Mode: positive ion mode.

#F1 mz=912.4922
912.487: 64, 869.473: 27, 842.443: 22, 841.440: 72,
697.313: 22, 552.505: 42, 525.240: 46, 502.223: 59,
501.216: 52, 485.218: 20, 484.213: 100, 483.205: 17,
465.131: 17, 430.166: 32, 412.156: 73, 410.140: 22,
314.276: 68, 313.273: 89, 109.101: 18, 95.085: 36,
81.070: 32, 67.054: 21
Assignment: Small ions: 109.101 C8H13+, 95.085 C7H11+, 81.070 C6H9+, 67.054 C5H7+. RT 10.4 min.

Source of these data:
Organism: Alternaria
Instrument: Q Exactive
Preparation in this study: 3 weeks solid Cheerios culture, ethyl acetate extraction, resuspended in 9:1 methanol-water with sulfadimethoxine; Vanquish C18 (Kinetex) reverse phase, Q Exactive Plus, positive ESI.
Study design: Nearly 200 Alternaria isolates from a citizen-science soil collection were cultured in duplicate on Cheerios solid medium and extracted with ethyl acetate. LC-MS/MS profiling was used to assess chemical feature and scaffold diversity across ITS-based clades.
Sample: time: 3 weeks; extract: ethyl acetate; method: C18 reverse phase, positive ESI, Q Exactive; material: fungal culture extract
Study: Chemical and Genetic Fungal Diversity
Repository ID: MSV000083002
